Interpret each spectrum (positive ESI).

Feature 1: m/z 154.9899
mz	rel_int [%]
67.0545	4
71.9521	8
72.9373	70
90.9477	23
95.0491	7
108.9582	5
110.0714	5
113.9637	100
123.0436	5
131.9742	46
Likely inorganic or metal-containing ion. (p = 0.80). Retention 222 s.

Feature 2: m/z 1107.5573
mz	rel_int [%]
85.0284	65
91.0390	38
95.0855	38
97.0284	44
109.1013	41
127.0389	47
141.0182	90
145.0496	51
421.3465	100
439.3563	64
Tentatively CC1(C)CC2C3=CCC4C5(C)CCC(OC6OC(C(=O)O)C(O)C(O)C6OC6OC(CO)C(O)C(O)C6OC6OC(CO)C(O)C(O)C6O)C(C)(CO)C5CCC4(C)C3(C)CCC2(C)C(OC2OCC(O)C(O)C2O)C1O or a related isomer (C53H86O24, [M+H]+). (p = 0.53). Retention 222 s.
Possible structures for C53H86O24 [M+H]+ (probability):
  Soyasaponin A2, CC1(C)CC2C3=CCC4C5(C)CCC(OC6OC(C(=O)O)C(O)C(O)C6OC6OC(CO)C(O)C(O)C6O)C(C)(CO)C5CCC4(C)C3(C)CCC2(C)C(OC2OCC(O)C(OC3OC(CO)C(O)C(O)C3O)C2O)C1O, p=0.30
  CC1(C)CC2C3=CCC4C5(C)CCC(OC6OC(C(=O)O)C(O)C(O)C6OC6OC(CO)C(O)C(O)C6O)C(C)(CO)C5CCC4(C)C3(C)CCC2(C)C(OC2OCC(O)C(O)C2OC2OC(CO)C(O)C(O)C2O)C1O, p=0.12
  CC1(C)CC2C3=CCC4C5(C)CCC(OC6OC(C(=O)O)C(O)C(O)C6OC6OC(CO)C(O)C(O)C6OC6OC(CO)C(O)C(O)C6O)C(C)(CO)C5CCC4(C)C3(C)CCC2(C)C(OC2OCC(O)C(O)C2O)C1O, p=0.06
  CC1(C)CC(O)C2(CO)C(O)CC3(C)C(=CCC4C5(C)CCC(OC6OC(C(=O)O)C(O)C(OC7OCC(O)C(O)C7OC7OC(CO)C(O)C(O)C7O)C6OC6OC(CO)C(O)C(O)C6O)C(C)(C)C5CCC43C)C2C1, p=0.06
  something else, p=0.46
Fragment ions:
  439.3563 C30H47O2+
  421.3465 C30H45O+
  145.0496 C6H9O4+
  141.0182 C6H5O4+
  127.0389 C6H7O3+
  109.1013 C8H13+
  97.0284 C5H5O2+
  95.0855 C7H11+
  91.0390 C3H7O3+
  85.0284 C4H5O2+

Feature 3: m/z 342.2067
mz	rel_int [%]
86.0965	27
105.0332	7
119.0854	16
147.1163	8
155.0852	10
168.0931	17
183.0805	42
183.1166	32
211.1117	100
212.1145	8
Best ion formula, uncertain: C21H28NO3+. (p = 0.67). Retention 222 s.
Fragment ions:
  211.1117 C15H15O+
  183.1166 C14H15+
  183.0805 C13H11O+
  168.0931 C13H12+•
  155.0852 C12H11+
  147.1163 C11H15+
  119.0854 C9H11+
  105.0332 C7H5O+
  86.0965 C5H12N+

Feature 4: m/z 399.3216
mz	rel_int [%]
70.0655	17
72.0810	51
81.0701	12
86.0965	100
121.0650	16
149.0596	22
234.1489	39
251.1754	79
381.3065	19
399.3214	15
Best ion formula, uncertain: C22H43N2O4+. The call may need more than this one scan. (p = 0.60). Retention 223 s.
Possible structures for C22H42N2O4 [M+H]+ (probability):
  methyl (2S)-5-amino-2-(hexadecanoylamino)-5-oxopentanoate, CCCCCCCCCCCCCCCC(=O)NC(CCC(N)=O)C(=O)OC, p=0.39
  something else, p=0.61
Fragment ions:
  399.3214 C22H43N2O4+ precursor
  149.0596 C9H9O2+
  121.0650 C8H9O+
  86.0965 C5H12N+
  81.0701 C6H9+
  72.0810 C4H10N+
  70.0655 C4H8N+

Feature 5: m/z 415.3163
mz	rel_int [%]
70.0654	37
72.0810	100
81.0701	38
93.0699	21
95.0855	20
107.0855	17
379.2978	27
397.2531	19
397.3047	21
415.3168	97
C22H43N2O5+; most likely C22H42N2O5 as [M+H]+. No structure assigned. This scan alone may not settle the call. (p = 0.80). Retention 223 s.
Fragment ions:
  415.3168 C22H43N2O5+ precursor
  397.3047 C22H41N2O4+ (H2O lost)
  107.0855 C8H11+
  95.0855 C7H11+
  93.0699 C7H9+
  81.0701 C6H9+
  72.0810 C4H10N+
  70.0654 C4H8N+

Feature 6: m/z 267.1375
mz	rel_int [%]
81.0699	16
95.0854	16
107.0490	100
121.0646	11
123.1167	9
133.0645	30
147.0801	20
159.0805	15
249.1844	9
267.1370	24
C18H19O2+; most likely C18H18O2 as [M+H]+. No structure assigned. (p = 0.71). Retention 223 s.
Possible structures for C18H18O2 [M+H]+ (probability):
  4b,5,6,10b,11,12-hexahydrochrysene-2,8-diol, Oc1ccc2c(c1)CCC1c3ccc(O)cc3CCC21, p=0.07
  Oc1ccc2c(c1)CCC1(C2)Cc2ccc(O)cc2C1, p=0.05
  Oc1ccc2c(c1)CC1(CC2)Cc2ccc(O)cc2C1, p=0.04
  something else, p=0.84
Fragment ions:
  267.1370 C18H19O2+ precursor
  159.0805 C11H11O+
  147.0801 C10H11O+
  133.0645 C9H9O+
  121.0646 C8H9O+
  107.0490 C7H7O+
  95.0854 C7H11+
  81.0699 C6H9+

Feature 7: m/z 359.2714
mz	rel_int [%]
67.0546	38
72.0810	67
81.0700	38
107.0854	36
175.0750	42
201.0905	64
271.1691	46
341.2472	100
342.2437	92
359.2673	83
Fragments with one fitting formula: 107.0854 C8H11+, 81.0700 C6H9+, 72.0810 C4H10N+, 67.0546 C5H7+. Retention 223 s.

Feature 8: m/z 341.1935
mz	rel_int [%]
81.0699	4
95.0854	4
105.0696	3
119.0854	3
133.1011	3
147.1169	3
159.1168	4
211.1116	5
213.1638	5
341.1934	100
Fragments with one fitting formula: 159.1168 C12H15+, 147.1169 C11H15+, 133.1011 C10H13+, 119.0854 C9H11+, 105.0696 C8H9+, 95.0854 C7H11+, 81.0699 C6H9+. Retention 224 s.

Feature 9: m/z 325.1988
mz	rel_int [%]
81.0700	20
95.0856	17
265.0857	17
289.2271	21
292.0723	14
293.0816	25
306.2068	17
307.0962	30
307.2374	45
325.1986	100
Fragments with one fitting formula: 95.0856 C7H11+, 81.0700 C6H9+. Retention 225 s.

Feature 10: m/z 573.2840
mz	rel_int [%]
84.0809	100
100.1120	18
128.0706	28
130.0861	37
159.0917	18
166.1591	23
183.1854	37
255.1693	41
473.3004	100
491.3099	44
Fragments with one fitting formula: 166.1591 C11H20N+, 159.0917 C10H11N2+, 130.0861 C6H12NO2+, 128.0706 C6H10NO2+, 100.1120 C6H14N+, 84.0809 C5H10N+. Possible markers: 159.0917 (tryptophan immonium), 84.0809 (lysine or pipecolate immonium). Retention 225 s.

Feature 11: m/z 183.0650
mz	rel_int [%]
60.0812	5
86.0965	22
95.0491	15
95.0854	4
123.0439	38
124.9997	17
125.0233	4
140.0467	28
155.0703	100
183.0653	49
Mass differences fit CO to 155.0703, C2H4O2 to 123.0439. Fragments with one fitting formula: 155.0703 C8H11O3+, 123.0439 C7H7O2+, 95.0491 C6H7O+. Retention 226 s.

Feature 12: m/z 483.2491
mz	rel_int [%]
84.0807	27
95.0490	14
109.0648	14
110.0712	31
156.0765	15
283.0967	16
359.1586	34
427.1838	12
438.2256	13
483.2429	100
Fragments with one fitting formula: 156.0765 C6H10N3O2+, 110.0712 C5H8N3+, 109.0648 C7H9O+, 95.0490 C6H7O+, 84.0807 C5H10N+. Possible markers: 110.0712 (histidine immonium), 84.0807 (lysine or pipecolate immonium). Retention 226 s.

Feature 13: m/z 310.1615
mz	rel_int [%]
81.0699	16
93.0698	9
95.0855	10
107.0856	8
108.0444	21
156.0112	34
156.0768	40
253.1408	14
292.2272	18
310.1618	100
Fragments with one fitting formula: 108.0444 C6H6NO+, 107.0856 C8H11+, 95.0855 C7H11+, 93.0698 C7H9+, 81.0699 C6H9+. Retention 227 s.

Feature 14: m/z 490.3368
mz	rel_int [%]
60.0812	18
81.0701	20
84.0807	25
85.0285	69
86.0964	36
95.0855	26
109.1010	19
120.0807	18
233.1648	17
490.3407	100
Formula candidates: C25H48NO8+ (91% of fragment height). Assuming C25H48NO8+: assigned ions: 109.1010 C8H13+, 95.0855 C7H11+, 85.0285 C4H5O2+, 81.0701 C6H9+. Retention 227 s.

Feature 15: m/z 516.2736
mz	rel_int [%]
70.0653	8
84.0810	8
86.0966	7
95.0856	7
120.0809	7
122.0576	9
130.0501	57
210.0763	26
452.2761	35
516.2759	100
Fragments with one fitting formula: 130.0501 C5H8NO3+, 120.0809 C8H10N+, 95.0856 C7H11+, 86.0966 C5H12N+, 84.0810 C5H10N+, 70.0653 C4H8N+. Formula candidates: C24H42N3O7S+ (86% of fragment height). Retention 228 s.

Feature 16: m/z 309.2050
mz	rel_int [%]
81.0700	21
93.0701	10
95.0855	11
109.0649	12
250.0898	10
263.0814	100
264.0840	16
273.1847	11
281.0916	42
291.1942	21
Ion formula C18H29O4+; adduct and structure open. Retention 228 s.

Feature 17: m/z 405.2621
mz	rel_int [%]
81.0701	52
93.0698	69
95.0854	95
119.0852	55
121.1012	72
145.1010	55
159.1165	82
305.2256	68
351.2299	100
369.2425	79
Mass differences fit 2 H2O to 369.2425, 3 H2O to 351.2299. Fragments with one fitting formula: 159.1165 C12H15+, 145.1010 C11H13+, 121.1012 C9H13+, 119.0852 C9H11+, 95.0854 C7H11+, 93.0698 C7H9+, 81.0701 C6H9+. Retention 229 s.

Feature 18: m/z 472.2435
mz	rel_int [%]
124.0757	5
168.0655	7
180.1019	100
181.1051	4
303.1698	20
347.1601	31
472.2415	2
Fragments with one fitting formula: 168.0655 C8H10NO3+. Formula candidates: C25H34N3O6+ (91% of fragment height). Retention 229 s.

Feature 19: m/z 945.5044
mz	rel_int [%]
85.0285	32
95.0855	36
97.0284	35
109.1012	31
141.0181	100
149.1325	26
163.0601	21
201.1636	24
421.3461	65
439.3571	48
C47H77O19+; most likely C47H76O19 as [M+H]+. No structure assigned. (p = 0.99). Retention 230 s.
Possible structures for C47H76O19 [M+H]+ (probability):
  Kudzusaponin SA2, CC1(C)CC2C3=CCC4C5(C)CCC(OC6OC(C(=O)O)C(O)C(O)C6OC6OC(CO)C(O)C(O)C6O)C(C)(CO)C5CCC4(C)C3(C)CCC2(C)C(OC2OCC(O)C(O)C2O)C1O, p=0.15
  something else, p=0.85
Fragment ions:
  439.3571 C30H47O2+
  421.3461 C30H45O+
  201.1636 C15H21+
  163.0601 C6H11O5+
  149.1325 C11H17+
  141.0181 C6H5O4+
  109.1012 C8H13+
  97.0284 C5H5O2+
  95.0855 C7H11+
  85.0285 C4H5O2+

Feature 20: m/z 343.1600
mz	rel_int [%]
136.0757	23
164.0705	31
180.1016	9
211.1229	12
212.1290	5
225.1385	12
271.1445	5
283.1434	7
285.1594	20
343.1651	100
Fragments with one fitting formula: 136.0757 C8H10NO+. Possible markers: 136.0757 (tyrosine immonium). Retention 230 s.

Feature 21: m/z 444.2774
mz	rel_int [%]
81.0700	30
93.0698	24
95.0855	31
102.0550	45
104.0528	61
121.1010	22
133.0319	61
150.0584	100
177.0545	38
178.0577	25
Formula candidates: C23H42NO5S+ (88% of fragment height). Assuming C23H42NO5S+: peaks explained: 177.0545 C10H9O3+, 150.0584 C5H12NO2S+, 133.0319 C5H9O2S+, 121.1010 C9H13+, 104.0528 C4H10NS+, 102.0550 C4H8NO2+, 95.0855 C7H11+, 93.0698 C7H9+, 81.0700 C6H9+. Retention 230 s.

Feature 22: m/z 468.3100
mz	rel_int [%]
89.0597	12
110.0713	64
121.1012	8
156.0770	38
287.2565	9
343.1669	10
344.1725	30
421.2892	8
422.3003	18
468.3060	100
Fragments with one fitting formula: 121.1012 C9H13+, 110.0713 C5H8N3+, 89.0597 C4H9O2+. Possible markers: 110.0713 (histidine immonium), 89.0597 (polyethylene glycol unit). Retention 231 s.

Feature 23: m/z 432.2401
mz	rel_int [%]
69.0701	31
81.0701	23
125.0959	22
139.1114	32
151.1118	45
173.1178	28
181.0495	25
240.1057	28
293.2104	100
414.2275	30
Formula candidates: C21H38NO6S+ (91% of fragment height). Top candidate: [M+H]+ of C21H37NO6S. Assuming C21H38NO6S+: fragment formulas: 293.2104 C18H29O3+, 240.1057 C12H18NO2S+, 181.0495 C9H9O4+, 173.1178 C9H17O3+, 151.1118 C10H15O+, 139.1114 C9H15O+, 125.0959 C8H13O+, 81.0701 C6H9+, 69.0701 C5H9+. Retention 231 s.

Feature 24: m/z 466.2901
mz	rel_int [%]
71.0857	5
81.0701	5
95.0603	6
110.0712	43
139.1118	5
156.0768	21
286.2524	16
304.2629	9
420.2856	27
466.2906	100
Best ion formula, uncertain: C24H40N3O6+. (p = 0.64). Retention 231 s.
Fragment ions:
  466.2906 C24H40N3O6+ precursor
  420.2856 C23H38N3O4+ (CH2O2 lost)
  304.2629 C20H34NO+
  286.2524 C20H32N+
  156.0768 C6H10N3O2+
  139.1118 C9H15O+
  110.0712 C5H8N3+
  95.0603 C5H7N2+
  81.0701 C6H9+
  71.0857 C5H11+

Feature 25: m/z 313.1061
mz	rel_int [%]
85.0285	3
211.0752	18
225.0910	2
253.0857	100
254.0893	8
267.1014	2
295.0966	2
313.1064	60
Best ion formula, uncertain: C18H17O5+. (p = 0.63). Retention 233 s.
Possible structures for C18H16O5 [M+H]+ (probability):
  Combretastatin D-1, O=C1CCc2ccc(O)c(c2)Oc2ccc(cc2)C2OC2CO1, p=0.26
  O=C1CCc2ccc(O)c(c2)Oc2cccc(c2)C2OC2CO1, p=0.04
  something else, p=0.70
Fragment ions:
  313.1064 C18H17O5+ precursor
  253.0857 C16H13O3+ (C2H4O2 lost)
  211.0752 C14H11O2+

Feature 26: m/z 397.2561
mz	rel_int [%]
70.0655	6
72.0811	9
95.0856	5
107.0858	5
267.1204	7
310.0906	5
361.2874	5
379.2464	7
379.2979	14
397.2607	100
Mass differences fit H2O to 379.2464. Fragments with one fitting formula: 107.0858 C8H11+, 95.0856 C7H11+, 72.0811 C4H10N+, 70.0655 C4H8N+. Possible markers: 70.0655 (proline immonium). Retention 233 s.

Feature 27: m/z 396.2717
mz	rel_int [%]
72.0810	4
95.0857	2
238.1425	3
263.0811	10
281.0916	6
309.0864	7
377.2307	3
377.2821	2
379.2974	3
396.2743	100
Best ion formula, uncertain: C22H38NO5+. This scan alone may not settle the call. Retention 233 s.

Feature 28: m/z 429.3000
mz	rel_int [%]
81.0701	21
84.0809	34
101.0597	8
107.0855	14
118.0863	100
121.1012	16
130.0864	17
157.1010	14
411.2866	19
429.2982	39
Fragments with one fitting formula: 157.1010 C12H13+, 130.0864 C6H12NO2+, 121.1012 C9H13+, 118.0863 C5H12NO2+, 107.0855 C8H11+, 101.0597 C5H9O2+, 84.0809 C5H10N+, 81.0701 C6H9+. Possible markers: 84.0809 (lysine or pipecolate immonium). Retention 234 s.

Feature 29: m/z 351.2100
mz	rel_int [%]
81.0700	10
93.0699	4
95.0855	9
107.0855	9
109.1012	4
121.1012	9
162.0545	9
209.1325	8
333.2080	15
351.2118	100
Fragments with one fitting formula: 121.1012 C9H13+, 109.1012 C8H13+, 107.0855 C8H11+, 95.0855 C7H11+, 93.0699 C7H9+, 81.0700 C6H9+. Retention 235 s.

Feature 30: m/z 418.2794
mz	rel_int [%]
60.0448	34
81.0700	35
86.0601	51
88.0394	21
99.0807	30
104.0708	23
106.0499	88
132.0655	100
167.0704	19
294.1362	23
Best ion formula, uncertain: C21H40NO7+. Another ion of the same compound would help confirm this. (p = 0.71). Retention 235 s.
Fragment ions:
  167.0704 C9H11O3+
  132.0655 C5H10NO3+
  106.0499 C3H8NO3+
  104.0708 C4H10NO2+
  99.0807 C6H11O+
  88.0394 C3H6NO2+
  86.0601 C4H8NO+
  81.0700 C6H9+
  60.0448 C2H6NO+

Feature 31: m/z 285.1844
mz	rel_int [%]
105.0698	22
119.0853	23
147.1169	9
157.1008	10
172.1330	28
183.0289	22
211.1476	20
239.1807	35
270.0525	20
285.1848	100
Fragments with one fitting formula: 157.1008 C12H13+, 147.1169 C11H15+, 119.0853 C9H11+, 105.0698 C8H9+. Retention 236 s.

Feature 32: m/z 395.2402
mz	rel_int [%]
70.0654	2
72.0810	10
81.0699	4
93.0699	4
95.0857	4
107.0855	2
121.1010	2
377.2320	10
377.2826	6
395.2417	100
Fragments with one fitting formula: 121.1010 C9H13+, 107.0855 C8H11+, 95.0857 C7H11+, 93.0699 C7H9+, 81.0699 C6H9+, 72.0810 C4H10N+, 70.0654 C4H8N+. Possible markers: 70.0654 (proline immonium). Retention 236 s.

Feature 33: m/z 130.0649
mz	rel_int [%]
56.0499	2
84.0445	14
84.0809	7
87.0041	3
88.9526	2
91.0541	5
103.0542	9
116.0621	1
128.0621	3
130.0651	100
Best ion formula, uncertain: C9H8N+. Retention 237 s.

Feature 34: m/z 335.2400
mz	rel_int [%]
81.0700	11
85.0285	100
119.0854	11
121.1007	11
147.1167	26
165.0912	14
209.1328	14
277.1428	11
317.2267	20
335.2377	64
Fragments with one fitting formula: 147.1167 C11H15+, 121.1007 C9H13+, 119.0854 C9H11+, 85.0285 C4H5O2+, 81.0700 C6H9+. Retention 237 s.

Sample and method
Organism or sample type: Homo sapiens
Mass spectrometer: Q Exactive
Study design: A practice dataset for characterizing human fecal extracts. Feces were resuspended in different solvents (acetonitrile or methanol) at two concentrations (5 and 50), with solvent controls, blank injections, washes and a standard mix.
Preparation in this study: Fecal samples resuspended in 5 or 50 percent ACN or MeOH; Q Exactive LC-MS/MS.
Material: feces
Extract: 5% acetonitrile
Study: Fecal characterization test dataset
Repository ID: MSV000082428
